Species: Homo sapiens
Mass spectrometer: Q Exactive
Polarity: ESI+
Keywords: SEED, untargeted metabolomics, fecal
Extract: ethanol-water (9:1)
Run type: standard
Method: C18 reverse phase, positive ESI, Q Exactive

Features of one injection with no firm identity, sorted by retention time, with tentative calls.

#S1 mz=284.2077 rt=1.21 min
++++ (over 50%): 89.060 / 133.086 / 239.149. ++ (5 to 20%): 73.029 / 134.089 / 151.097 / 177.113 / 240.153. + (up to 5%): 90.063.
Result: Tentatively 3,6,9,12,15-Pentaoxaheptadecan-1-ol, CCOCCOCCOCCOCCOCCO (C12H26O6, [M+NH4]+). Likely class: Organooxygen compounds.
Peak assignments: 239.149 C10H23O6+; 151.097 C6H15O4+; 133.086 C6H13O3+; 89.060 C4H9O2+; 73.029 C3H5O2+
Candidates for C12H26O6 [M+NH4]+, with the chance of each: 3,6,9,12,15-Pentaoxaheptadecan-1-ol, CCOCCOCCOCCOCCOCCO 0.55; something else 0.45

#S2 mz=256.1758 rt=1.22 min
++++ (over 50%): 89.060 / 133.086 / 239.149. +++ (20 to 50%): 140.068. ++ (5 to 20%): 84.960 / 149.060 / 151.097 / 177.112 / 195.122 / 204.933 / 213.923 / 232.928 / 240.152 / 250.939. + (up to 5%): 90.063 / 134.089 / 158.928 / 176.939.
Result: Tentatively pentaethylene glycol, OCCOCCOCCOCCOCCO (C10H22O6, [M+NH4]+).
Peak assignments: 239.149 C10H23O6+; 195.122 C8H19O5+; 177.112 C8H17O4+; 151.097 C6H15O4+; 133.086 C6H13O3+; 89.060 C4H9O2+
Candidates for C10H22O6 [M+NH4]+, with the chance of each: pentaethylene glycol, OCCOCCOCCOCCOCCO 0.65; something else 0.35

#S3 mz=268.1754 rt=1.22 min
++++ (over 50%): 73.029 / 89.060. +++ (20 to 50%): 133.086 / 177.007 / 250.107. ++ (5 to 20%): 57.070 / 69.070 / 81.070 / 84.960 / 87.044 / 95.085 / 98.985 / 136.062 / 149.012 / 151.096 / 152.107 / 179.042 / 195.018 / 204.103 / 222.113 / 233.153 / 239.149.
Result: Likely formula C11H22O6 ([M+NH4]+, ion C11H26NO6+).
Peak assignments: 239.149 C10H23O6+; 152.107 C9H14NO+; 151.096 C6H15O4+; 133.086 C6H13O3+; 95.085 C7H11+; 89.060 C4H9O2+; 87.044 C4H7O2+; 81.070 C6H9+; 73.029 C3H5O2+; 69.070 C5H9+; 57.070 C4H9+
Candidates for C11H22O6 [M+NH4]+, with the chance of each: 3-[2-[2-[2-(2-hydroxyethoxy)ethoxy]ethoxy]ethoxy]propanal, O=CCCOCCOCCOCCOCCO 0.14; CCOCCOCCOCCOCCOC=O (in silico) 0.09; 2-[2-[2-[2-(oxiran-2-ylmethoxy)ethoxy]ethoxy]ethoxy]ethanol, OCCOCCOCCOCCOCC1CO1 0.06; something else 0.71

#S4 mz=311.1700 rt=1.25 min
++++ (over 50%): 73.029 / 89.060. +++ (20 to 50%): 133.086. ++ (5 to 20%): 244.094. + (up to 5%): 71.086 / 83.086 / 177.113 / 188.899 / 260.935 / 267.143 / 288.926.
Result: [M+H]+ of C13H26O8; a weak lead is O=COCCOCCOCCOCCOCCOCCO or something close to it. Likely class: Carboxylic acids and derivatives.
Peak assignments: 267.143 C11H23O7+; 177.113 C8H17O4+; 133.086 C6H13O3+; 89.060 C4H9O2+; 73.029 C3H5O2+; 71.086 C5H11+
Candidates for C13H26O8 [M+H]+, with the chance of each: O=COCCOCCOCCOCCOCCOCCO 0.41; O=C(O)CCOCCOCCOCCOCCOCCO 0.03; something else 0.56

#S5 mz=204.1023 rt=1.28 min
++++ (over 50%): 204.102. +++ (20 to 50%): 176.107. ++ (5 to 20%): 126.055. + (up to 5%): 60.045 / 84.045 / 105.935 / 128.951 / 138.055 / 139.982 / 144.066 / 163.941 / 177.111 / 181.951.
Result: Ion formula C12H14NO2+; adduct and structure open. A better scan would help confirm this.
Peak assignments: 204.102 C12H14NO2+ precursor; 176.107 C11H14NO+; 138.055 C7H8NO2+; 126.055 C6H8NO2+; 84.045 C4H6NO+; 60.045 C2H6NO+

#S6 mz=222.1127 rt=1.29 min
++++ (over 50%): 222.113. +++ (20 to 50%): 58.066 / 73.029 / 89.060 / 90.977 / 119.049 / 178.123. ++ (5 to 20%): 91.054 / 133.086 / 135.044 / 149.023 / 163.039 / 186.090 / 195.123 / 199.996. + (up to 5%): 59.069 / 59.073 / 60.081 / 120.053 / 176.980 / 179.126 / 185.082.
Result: Tentative composition C12H16NO3+.
Peak assignments: 222.113 C12H16NO3+ precursor; 186.090 C12H12NO+; 178.123 C11H16NO+; 163.039 C9H7O3+; 149.023 C8H5O3+; 135.044 C8H7O2+; 119.049 C8H7O+; 91.054 C7H7+; 73.029 C3H5O2+; 58.066 C3H8N+

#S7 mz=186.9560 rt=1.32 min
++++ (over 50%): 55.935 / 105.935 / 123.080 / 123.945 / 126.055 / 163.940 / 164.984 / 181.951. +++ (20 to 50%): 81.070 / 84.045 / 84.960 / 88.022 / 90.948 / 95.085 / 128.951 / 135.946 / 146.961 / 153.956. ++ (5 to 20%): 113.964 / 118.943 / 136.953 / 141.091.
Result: Reads as inorganic or metal-containing ion.

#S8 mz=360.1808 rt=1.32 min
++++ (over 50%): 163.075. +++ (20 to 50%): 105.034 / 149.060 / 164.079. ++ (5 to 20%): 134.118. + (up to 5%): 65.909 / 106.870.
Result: Tentatively Di(propylene glycol) dibenzoate, CC(COCC(C)OC(=O)c1ccccc1)OC(=O)c1ccccc1 (C20H22O5, [M+NH4]+).
Peak assignments: 163.075 C10H11O2+; 149.060 C9H9O2+; 105.034 C7H5O+
Candidates for C20H22O5 [M+NH4]+, with the chance of each: Di(propylene glycol) dibenzoate, CC(COCC(C)OC(=O)c1ccccc1)OC(=O)c1ccccc1 0.61; 2-(2-benzoyloxypropoxy)propyl benzoate, CC(COC(=O)c1ccccc1)OCC(C)OC(=O)c1ccccc1 0.14; 2-(1-benzoyloxypropan-2-yloxy)propyl benzoate, CC(COC(=O)c1ccccc1)OC(C)COC(=O)c1ccccc1 0.06; 3-(3-benzoyloxypropoxy)propyl benzoate, O=C(OCCCOCCCOC(=O)c1ccccc1)c1ccccc1 0.04; something else 0.15

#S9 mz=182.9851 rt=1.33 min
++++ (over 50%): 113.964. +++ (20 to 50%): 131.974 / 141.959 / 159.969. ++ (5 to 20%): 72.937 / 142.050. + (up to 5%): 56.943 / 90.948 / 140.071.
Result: Reads as inorganic or metal-containing ion.

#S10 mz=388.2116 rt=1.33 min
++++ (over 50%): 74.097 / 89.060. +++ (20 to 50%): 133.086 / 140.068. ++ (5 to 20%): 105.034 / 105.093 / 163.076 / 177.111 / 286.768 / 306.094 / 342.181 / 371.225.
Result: Tentative composition C22H30NO5+.
Peak assignments: 163.076 C10H11O2+; 105.034 C7H5O+; 74.097 C4H12N+

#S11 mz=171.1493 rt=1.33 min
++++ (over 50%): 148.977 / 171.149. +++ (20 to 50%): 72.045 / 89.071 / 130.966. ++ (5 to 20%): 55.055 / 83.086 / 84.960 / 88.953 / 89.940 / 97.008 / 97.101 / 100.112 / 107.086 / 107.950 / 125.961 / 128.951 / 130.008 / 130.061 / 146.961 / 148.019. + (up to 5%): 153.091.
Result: Tentative composition C9H19N2O+. Some main peaks are unassigned, so the spectrum may be mixed.

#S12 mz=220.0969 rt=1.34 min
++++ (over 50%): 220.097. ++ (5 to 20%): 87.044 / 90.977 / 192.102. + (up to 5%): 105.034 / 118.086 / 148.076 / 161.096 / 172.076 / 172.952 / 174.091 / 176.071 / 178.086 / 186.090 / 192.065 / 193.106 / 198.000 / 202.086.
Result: Tentative composition C12H14NO3+.
Peak assignments: 220.097 C12H14NO3+ precursor; 202.086 C12H12NO2+; 192.102 C11H14NO2+; 192.065 C10H10NO3+; 178.086 C10H12NO2+; 176.071 C10H10NO2+; 174.091 C11H12NO+; 172.076 C11H10NO+; 148.076 C9H10NO+; 105.034 C7H5O+; 87.044 C4H7O2+

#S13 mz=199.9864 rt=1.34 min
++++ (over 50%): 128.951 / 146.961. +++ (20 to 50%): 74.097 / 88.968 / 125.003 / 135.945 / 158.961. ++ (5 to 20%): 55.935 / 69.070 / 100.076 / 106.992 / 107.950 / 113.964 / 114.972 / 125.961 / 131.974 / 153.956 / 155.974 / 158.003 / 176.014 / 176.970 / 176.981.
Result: Reads as inorganic or metal-containing ion.

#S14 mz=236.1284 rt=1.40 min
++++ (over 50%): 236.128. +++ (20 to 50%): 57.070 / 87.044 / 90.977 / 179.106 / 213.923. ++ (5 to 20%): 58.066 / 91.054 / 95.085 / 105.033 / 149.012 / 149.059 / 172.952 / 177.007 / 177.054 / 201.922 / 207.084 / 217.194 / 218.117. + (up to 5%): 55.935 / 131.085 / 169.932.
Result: Likely formula C13H17NO3 ([M+H]+, ion C13H18NO3+). A better scan would help confirm this.
Peak assignments: 236.128 C13H18NO3+ precursor; 218.117 C13H16NO2+; 179.106 C11H15O2+; 177.054 C10H9O3+; 149.059 C9H9O2+; 131.085 C10H11+; 105.033 C7H5O+; 95.085 C7H11+; 91.054 C7H7+; 87.044 C4H7O2+; 58.066 C3H8N+; 57.070 C4H9+

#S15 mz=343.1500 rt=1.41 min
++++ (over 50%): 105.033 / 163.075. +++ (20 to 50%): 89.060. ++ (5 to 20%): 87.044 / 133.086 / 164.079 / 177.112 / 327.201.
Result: Candidate ion formulas, none certain: C15H23N2O7+ (85% of fragment height). Low-mass fragments fit 89.060 C4H9O2+, 87.044 C4H7O2+. Often a marker: 89.060 (polyethylene glycol unit); isomers are possible.
